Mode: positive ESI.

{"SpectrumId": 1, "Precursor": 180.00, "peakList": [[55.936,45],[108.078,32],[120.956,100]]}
Reads as inorganic or metal-containing ion. A better scan would help confirm this. Estimated probability 0.78. RT 4.1 min.

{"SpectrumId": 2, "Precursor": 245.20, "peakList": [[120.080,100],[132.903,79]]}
Reads as inorganic or metal-containing ion. A better scan would help confirm this. Estimated probability 0.78. RT 4.1 min.

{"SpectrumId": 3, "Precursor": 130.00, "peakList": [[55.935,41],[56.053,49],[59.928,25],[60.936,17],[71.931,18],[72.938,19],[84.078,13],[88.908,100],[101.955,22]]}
Reads as inorganic or metal-containing ion. Estimated probability 0.80. RT 4.1 min.

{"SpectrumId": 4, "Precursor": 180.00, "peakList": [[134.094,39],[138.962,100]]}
Reads as inorganic or metal-containing ion. A better scan would help confirm this. Estimated probability 0.78. RT 4.1 min.

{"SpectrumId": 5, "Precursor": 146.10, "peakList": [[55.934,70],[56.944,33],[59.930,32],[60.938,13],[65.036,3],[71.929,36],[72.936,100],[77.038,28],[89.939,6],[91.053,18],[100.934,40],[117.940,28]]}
Reads as inorganic or metal-containing ion. Estimated probability 0.80. RT 4.2 min.

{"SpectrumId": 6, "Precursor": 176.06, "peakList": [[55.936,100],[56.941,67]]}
Reads as inorganic or metal-containing ion. A better scan would help confirm this. Estimated probability 0.78. RT 4.2 min.

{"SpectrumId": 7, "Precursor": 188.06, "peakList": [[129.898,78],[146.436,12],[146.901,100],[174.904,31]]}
Reads as inorganic or metal-containing ion. Estimated probability 0.80. RT 4.2 min.

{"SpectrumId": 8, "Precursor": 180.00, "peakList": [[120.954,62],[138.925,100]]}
Reads as inorganic or metal-containing ion. A better scan would help confirm this. Estimated probability 0.78. RT 4.2 min.

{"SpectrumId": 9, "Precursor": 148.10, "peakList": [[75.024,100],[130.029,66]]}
Reads as inorganic or metal-containing ion. A better scan would help confirm this. Estimated probability 0.75. RT 4.2 min.

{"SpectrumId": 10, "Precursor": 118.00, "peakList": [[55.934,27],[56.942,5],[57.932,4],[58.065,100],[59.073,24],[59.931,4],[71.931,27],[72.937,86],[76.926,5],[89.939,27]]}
Reads as inorganic or metal-containing ion. Estimated probability 0.80. RT 4.3 min.

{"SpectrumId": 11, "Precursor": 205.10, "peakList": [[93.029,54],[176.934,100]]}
Reads as inorganic or metal-containing ion. A better scan would help confirm this. Estimated probability 0.78. RT 4.3 min.

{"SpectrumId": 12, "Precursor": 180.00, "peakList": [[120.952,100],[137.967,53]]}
Reads as inorganic or metal-containing ion. A better scan would help confirm this. Estimated probability 0.78. RT 4.3 min.

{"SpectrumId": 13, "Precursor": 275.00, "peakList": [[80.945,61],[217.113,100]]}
Reads as inorganic or metal-containing ion. A better scan would help confirm this. Estimated probability 0.78. RT 4.3 min.

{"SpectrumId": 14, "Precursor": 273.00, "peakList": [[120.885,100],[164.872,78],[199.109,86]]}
Reads as inorganic or metal-containing ion. A better scan would help confirm this. Estimated probability 0.78. RT 4.3 min.

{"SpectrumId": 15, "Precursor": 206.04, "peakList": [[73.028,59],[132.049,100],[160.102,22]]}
Reads as inorganic or metal-containing ion. A better scan would help confirm this. Estimated probability 0.78. The spectrum may be mixed. RT 4.3 min.

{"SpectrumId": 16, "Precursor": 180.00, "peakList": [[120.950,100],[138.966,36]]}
Reads as inorganic or metal-containing ion. A better scan would help confirm this. Estimated probability 0.78. RT 4.3 min.

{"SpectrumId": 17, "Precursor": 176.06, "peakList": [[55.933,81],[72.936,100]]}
Reads as inorganic or metal-containing ion. A better scan would help confirm this. Estimated probability 0.78. RT 4.3 min.

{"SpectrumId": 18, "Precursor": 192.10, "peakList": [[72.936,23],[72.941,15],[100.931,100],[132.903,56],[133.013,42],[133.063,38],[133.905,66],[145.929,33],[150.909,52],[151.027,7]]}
Reads as inorganic or metal-containing ion. A better scan would help confirm this. Estimated probability 0.78. RT 4.3 min.

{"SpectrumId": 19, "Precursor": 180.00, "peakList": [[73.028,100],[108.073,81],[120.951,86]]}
Reads as inorganic or metal-containing ion. A better scan would help confirm this. Estimated probability 0.78. RT 4.3 min.

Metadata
Instrument: ABI Sciex 5600 TripleTOF
Run type: standard
Run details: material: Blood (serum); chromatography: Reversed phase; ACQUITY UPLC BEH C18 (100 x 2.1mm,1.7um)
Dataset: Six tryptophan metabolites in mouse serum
